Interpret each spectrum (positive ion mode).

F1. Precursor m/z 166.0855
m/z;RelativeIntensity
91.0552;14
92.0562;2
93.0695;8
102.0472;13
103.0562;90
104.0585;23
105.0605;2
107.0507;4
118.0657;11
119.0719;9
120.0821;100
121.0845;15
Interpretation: Tentatively Phenylalanine, NC(Cc1ccccc1)C(=O)O (C9H11NO2, [M+H]+). Confidence 0.67. tR 59 s.
Peak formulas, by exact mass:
91.0552 = C7H7+ loss of C2H5NO2
93.0695 = C7H9+ loss of C2H3NO2
118.0657 = C8H8N+ loss of CH4O2
120.0821 = C8H10N+ loss of CH2O2
Chance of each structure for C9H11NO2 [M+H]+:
67% Phenylalanine, NC(Cc1ccccc1)C(=O)O
33% not listed

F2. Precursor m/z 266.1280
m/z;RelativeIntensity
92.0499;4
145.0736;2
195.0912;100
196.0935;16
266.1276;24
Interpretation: Likely formula C16H15N3O ([M+H]+, ion C16H16N3O+). Confidence 0.86. tR 211 s.
Peak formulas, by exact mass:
195.0912 = C13H11N2+ loss of C3H5NO
266.1276 = C16H16N3O+ (precursor)

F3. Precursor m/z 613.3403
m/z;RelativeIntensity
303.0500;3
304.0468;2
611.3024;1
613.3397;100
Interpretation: Composition C26H54NaO14+; not identified further. This ion alone may not settle the call. tR 242 s.

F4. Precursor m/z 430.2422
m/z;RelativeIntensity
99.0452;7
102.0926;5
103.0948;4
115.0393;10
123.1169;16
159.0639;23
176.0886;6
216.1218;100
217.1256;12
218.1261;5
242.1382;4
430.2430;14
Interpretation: Likely COC(=O)CCC(=O)OCCN1C(C)(C)CC(OC(=O)CCC(=O)OC)CC1(C)C (C21H35NO8, [M+H]+). Confidence 0.78. tR 247 s.
Peak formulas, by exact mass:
99.0452 = C5H7O2+
102.0926 = C5H12NO+
115.0393 = C5H7O3+ (piece *C(=O)CCC(=O)OC)
123.1169 = C9H15+
159.0639 = C7H11O4+ (piece *CCOC(=O)CCC(=O)OC)
216.1218 = C10H18NO4+
430.2430 = C21H36NO8+ (precursor)
Chance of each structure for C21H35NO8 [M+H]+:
78% COC(=O)CCC(=O)OCCN1C(C)(C)CC(OC(=O)CCC(=O)OC)CC1(C)C
22% not listed

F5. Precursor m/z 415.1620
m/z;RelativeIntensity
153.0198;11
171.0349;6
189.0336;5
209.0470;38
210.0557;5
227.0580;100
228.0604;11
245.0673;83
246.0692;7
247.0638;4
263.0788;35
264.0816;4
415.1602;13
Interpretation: Formula candidates: C20H23N4O6+ (96% of fragment height). tR 258 s.

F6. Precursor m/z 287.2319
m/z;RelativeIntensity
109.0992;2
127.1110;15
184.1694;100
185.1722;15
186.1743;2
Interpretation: Likely carboxymethyl-dimethyl-[3-(octanoylamino)propyl]azanium, CCCCCCCC(=O)NCCC[N+](C)(C)CC(=O)[O-] (C15H30N2O3, [M+H]+). Confidence 0.82. tR 267 s.
Peak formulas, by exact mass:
127.1110 = C8H15O+ (piece *C(=O)CCCCCCC)
184.1694 = C11H22NO+ (piece *CCCNC(=O)CCCCCCC)
Chance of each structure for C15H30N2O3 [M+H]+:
82% carboxymethyl-dimethyl-[3-(octanoylamino)propyl]azanium, CCCCCCCC(=O)NCCC[N+](C)(C)CC(=O)[O-]
18% not listed

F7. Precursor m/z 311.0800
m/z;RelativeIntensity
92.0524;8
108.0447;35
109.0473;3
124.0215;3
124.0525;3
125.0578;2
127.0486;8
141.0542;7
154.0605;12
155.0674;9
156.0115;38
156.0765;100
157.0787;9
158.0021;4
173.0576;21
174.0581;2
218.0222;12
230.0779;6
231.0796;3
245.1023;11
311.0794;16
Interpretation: Likely Sulfadimethoxine, COc1cc(NS(=O)(=O)c2ccc(N)cc2)nc(OC)n1 (C12H14N4O4S, [M+H]+). Confidence 0.78. tR 283 s.
Peak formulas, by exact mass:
92.0524 = C3H10NS+
108.0447 = C6H6NO+
127.0486 = C5H7N2O2+
141.0542 = C7H9O3+
154.0605 = C6H8N3O2+ (piece *Nc1cc(OC)nc(OC)n1)
156.0115 = C6H6NO2S+ (piece *S(=O)(=O)c1ccc(N)cc1)
156.0765 = C6H10N3O2+ (piece *Nc1cc(OC)nc(OC)n1)
158.0021 = C4H4N3O2S+
218.0222 = C6H8N3O4S+ (piece *S(=O)(=O)Nc1cc(OC)nc(OC)n1)
245.1023 = C12H13N4O2+ loss of H2O2S
311.0794 = C12H15N4O4S+ (precursor)
Chance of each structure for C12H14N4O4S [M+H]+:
78% Sulfadimethoxine, COc1cc(NS(=O)(=O)c2ccc(N)cc2)nc(OC)n1
9% sulphamoprine, COc1cc(OC)nc(NS(=O)(=O)c2ccc(N)cc2)n1
5% Sulfadoxine, COc1ncnc(NS(=O)(=O)c2ccc(N)cc2)c1OC
8% not listed

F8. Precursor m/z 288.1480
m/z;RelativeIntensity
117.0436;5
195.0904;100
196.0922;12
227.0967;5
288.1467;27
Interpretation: Tentatively Triphenylguanidine, c1ccc(N=C(Nc2ccccc2)Nc2ccccc2)cc1 (C19H17N3, [M+H]+). Confidence 0.52. tR 296 s.
Peak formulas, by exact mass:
117.0436 = C7H5N2+
195.0904 = C13H11N2+ loss of C6H7N
288.1467 = C19H18N3+ (precursor)
Chance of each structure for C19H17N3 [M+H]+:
52% Triphenylguanidine, c1ccc(N=C(Nc2ccccc2)Nc2ccccc2)cc1
21% C.I. Basic Red 9, N=C1C=CC(=C(c2ccc(N)cc2)c2ccc(N)cc2)C=C1
4% 1,1,2-triphenylguanidine, NC(=Nc1ccccc1)N(c1ccccc1)c1ccccc1
23% not listed

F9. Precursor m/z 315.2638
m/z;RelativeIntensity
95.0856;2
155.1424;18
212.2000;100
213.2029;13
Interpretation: Tentatively 2-[3-(decanoylamino)propyl-dimethylazaniumyl]acetate, CCCCCCCCCC(=O)NCCC[N+](C)(C)CC(=O)[O-] (C17H34N2O3, [M+H]+). Confidence 0.54. tR 324 s.
Peak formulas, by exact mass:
155.1424 = C10H19O+
212.2000 = C13H26NO+
Chance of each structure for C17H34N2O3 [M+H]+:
54% 2-[3-(decanoylamino)propyl-dimethylazaniumyl]acetate, CCCCCCCCCC(=O)NCCC[N+](C)(C)CC(=O)[O-]
46% not listed

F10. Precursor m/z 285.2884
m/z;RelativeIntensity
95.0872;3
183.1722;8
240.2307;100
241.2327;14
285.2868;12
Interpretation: [M+H]+ of C17H36N2O; probably N-[3-(Dimethylamino)propyl]dodecanamide, CCCCCCCCCCCC(=O)NCCCN(C)C or a near isomer. Likely class: Fatty Acyls. Confidence 0.90. tR 375 s.
Peak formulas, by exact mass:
183.1722 = C12H23O+
240.2307 = C15H30NO+ loss of C2H7N
285.2868 = C17H37N2O+ (precursor)
Chance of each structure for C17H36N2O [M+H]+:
90% N-[3-(Dimethylamino)propyl]dodecanamide, CCCCCCCCCCCC(=O)NCCCN(C)C
10% not listed

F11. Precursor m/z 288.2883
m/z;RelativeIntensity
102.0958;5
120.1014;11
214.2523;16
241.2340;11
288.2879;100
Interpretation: [M]+ of C17H38NO2; a weak lead is 2,3-dihydroxypropyl-dodecyl-dimethylazanium, CCCCCCCCCCCC[N+](C)(C)CC(O)CO or something close to it. Confidence 0.66. tR 376 s.
Peak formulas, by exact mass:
120.1014 = C5H14NO2+
214.2523 = C14H32N+ loss of C3H6O2
288.2879 = C17H38NO2+ (precursor)
Chance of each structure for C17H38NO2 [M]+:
66% 2,3-dihydroxypropyl-dodecyl-dimethylazanium, CCCCCCCCCCCC[N+](C)(C)CC(O)CO
34% not listed

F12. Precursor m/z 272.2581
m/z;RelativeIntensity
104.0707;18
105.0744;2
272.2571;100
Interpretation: Composition C16H34NO2+; not identified further. Confidence 1.00. tR 390 s.
Peak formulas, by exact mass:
104.0707 = C4H10NO2+
272.2571 = C16H34NO2+ (precursor)
Chance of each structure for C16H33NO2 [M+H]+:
30% 2-(Dodecyldimethylammonio)acetate, CCCCCCCCCCCC[N+](C)(C)CC(=O)[O-]
70% not listed

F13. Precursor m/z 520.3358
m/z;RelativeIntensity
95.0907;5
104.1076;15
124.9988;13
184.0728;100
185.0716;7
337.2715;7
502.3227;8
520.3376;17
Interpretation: Likely formula C26H50NO7P ([M+H]+, ion C26H51NO7P+). Confidence 0.98. tR 449 s.
Peak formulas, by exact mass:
104.1076 = C5H14NO+
124.9988 = C2H6O4P+
184.0728 = C5H15NO4P+
337.2715 = C21H37O3+
520.3376 = C26H51NO7P+ (precursor)

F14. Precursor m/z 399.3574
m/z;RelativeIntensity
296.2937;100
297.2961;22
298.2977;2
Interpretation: [M+H]+ of C23H46N2O3; probably pendecamaine, CCCCCCCCCCCCCCCC(=O)NCCC[N+](C)(C)CC(=O)[O-] or a near isomer. Confidence 0.80. tR 464 s.
Peak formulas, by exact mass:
296.2937 = C19H38NO+
Chance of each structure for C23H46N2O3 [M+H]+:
80% pendecamaine, CCCCCCCCCCCCCCCC(=O)NCCC[N+](C)(C)CC(=O)[O-]
20% not listed

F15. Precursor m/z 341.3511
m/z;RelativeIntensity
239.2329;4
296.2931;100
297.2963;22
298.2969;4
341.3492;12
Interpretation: [M+H]+ of C21H44N2O; probably N-[3-(dimethylamino)propyl]hexadecanamide, CCCCCCCCCCCCCCCC(=O)NCCCN(C)C or a near isomer. Confidence 0.71. tR 469 s.
Peak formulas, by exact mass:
296.2931 = C19H38NO+ loss of C2H7N
341.3492 = C21H45N2O+ (precursor)
Chance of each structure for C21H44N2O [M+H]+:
71% N-[3-(dimethylamino)propyl]hexadecanamide, CCCCCCCCCCCCCCCC(=O)NCCCN(C)C
29% not listed

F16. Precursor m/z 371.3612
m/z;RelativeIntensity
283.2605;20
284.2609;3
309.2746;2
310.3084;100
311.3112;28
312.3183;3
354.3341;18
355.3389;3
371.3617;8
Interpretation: Likely formula C22H46N2O2 ([M+H]+, ion C22H47N2O2+). Confidence 0.99. tR 493 s.
Peak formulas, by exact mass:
283.2605 = C18H35O2+ loss of C4H12N2
310.3084 = C20H40NO+ loss of C2H7NO
354.3341 = C22H44NO2+ loss of NH3
371.3617 = C22H47N2O2+ (precursor)
Chance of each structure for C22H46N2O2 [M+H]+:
30% N-[2-(2-hydroxyethylamino)ethyl]octadecanamide, CCCCCCCCCCCCCCCCCC(=O)NCCNCCO
3% N-(2-aminoethyl)-N-(2-hydroxyethyl)octadecanamide, CCCCCCCCCCCCCCCCCC(=O)N(CCN)CCO
67% not listed

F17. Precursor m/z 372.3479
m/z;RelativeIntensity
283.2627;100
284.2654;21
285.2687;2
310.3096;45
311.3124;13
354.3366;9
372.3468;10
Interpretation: Likely formula C22H45NO3 ([M+H]+, ion C22H46NO3+). Confidence 0.82. tR 494 s.
Peak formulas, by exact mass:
283.2627 = C18H35O2+ loss of C4H11NO
310.3096 = C20H40NO+ loss of C2H6O2
354.3366 = C22H44NO2+ loss of H2O
372.3468 = C22H46NO3+ (precursor)
Chance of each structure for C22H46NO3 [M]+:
11% 2-hexadecanoyloxyethyl-(2-hydroxyethyl)-dimethylazanium, CCCCCCCCCCCCCCCC(=O)OCC[N+](C)(C)CCO
89% not listed

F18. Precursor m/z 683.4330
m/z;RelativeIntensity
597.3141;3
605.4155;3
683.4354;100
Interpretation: Ion formula probably C37H63O11+. This scan alone may not settle the call. tR 497 s.

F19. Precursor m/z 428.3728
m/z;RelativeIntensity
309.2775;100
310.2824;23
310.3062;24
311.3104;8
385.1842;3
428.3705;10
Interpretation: Composition C25H50NO4+; not identified further. This scan alone may not settle the call. Confidence 0.94. tR 498 s.
Peak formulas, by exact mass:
309.2775 = C20H37O2+
428.3705 = C25H50NO4+ (precursor)

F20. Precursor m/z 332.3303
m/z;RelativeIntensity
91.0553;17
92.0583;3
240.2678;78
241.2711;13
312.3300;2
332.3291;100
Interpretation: [M]+ of C23H42N; a weak lead is dodecyl-[(4-ethylphenyl)methyl]-dimethylazanium, CCCCCCCCCCCC[N+](C)(C)Cc1ccc(CC)cc1 or something close to it. This scan alone may not settle the call. Confidence 0.54. tR 499 s.
Peak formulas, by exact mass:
91.0553 = C7H7+
240.2678 = C16H34N+ loss of C7H8
332.3291 = C23H42N+ (precursor)
Chance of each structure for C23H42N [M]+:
54% dodecyl-[(4-ethylphenyl)methyl]-dimethylazanium, CCCCCCCCCCCC[N+](C)(C)Cc1ccc(CC)cc1
46% not listed

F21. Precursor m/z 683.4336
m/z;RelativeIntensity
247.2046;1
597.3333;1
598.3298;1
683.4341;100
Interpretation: Likely Dereplicator Identification - 26-deoxylaidlomycin, CCC(=O)OC(C(C)C(=O)O)C(C)C1OC2(CCC(C)(C3CCC(C)(C4OC(C5OC(C)(O)C(C)CC5C)CC4C)O3)O2)CC(O)C1C (C37H62O11, [M+H]+). This scan alone may not settle the call. Confidence 0.74. tR 499 s.
Peak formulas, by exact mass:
247.2046 = C17H27O+
597.3333 = C31H49O11+ loss of C6H14
683.4341 = C37H63O11+ (precursor)
Chance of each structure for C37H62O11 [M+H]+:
74% Dereplicator Identification - 26-deoxylaidlomycin, CCC(=O)OC(C(C)C(=O)O)C(C)C1OC2(CCC(C)(C3CCC(C)(C4OC(C5OC(C)(O)C(C)CC5C)CC4C)O3)O2)CC(O)C1C
26% not listed

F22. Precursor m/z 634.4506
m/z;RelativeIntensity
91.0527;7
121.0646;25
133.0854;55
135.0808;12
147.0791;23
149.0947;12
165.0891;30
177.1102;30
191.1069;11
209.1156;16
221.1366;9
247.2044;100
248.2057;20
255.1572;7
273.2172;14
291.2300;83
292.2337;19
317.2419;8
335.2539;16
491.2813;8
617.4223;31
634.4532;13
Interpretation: Tentatively Nonoxynol-9, CCCCCCCCCc1ccc(OCCOCCOCCOCCOCCOCCOCCOCCOCCO)cc1 (C33H60O10, [M+NH4]+). This scan alone may not settle the call. Confidence 0.50. tR 503 s.
Peak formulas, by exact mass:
91.0527 = C7H7+
121.0646 = C8H9O+
135.0808 = C9H11O+
147.0791 = C10H11O+
149.0947 = C10H13O+
165.0891 = C10H13O2+
191.1069 = C12H15O2+
209.1156 = C12H17O3+
221.1366 = C10H21O5+
247.2044 = C17H27O+
255.1572 = C14H23O4+
291.2300 = C19H31O2+
335.2539 = C21H35O3+
491.2813 = C24H43O10+
617.4223 = C33H61O10+ loss of NH3
634.4532 = C33H64NO10+ (precursor)
Chance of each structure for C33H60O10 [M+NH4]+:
50% Nonoxynol-9, CCCCCCCCCc1ccc(OCCOCCOCCOCCOCCOCCOCCOCCOCCO)cc1
7% CCC(C)CCC(CC)c1ccc(OCCOCCOCCOCCOCCOCCOCCOCCOCCO)cc1
6% CCC(C)CC(C)(CC)c1ccc(OCCOCCOCCOCCOCCOCCOCCOCCOCCO)cc1
4% CCCCCCC(C)(C)c1ccc(OCCOCCOCCOCCOCCOCCOCCOCCOCCO)cc1
33% not listed

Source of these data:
Species named by the depositors: Homo sapiens
MS platform: maXis
Run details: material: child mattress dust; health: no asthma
Project: Mattress Dust
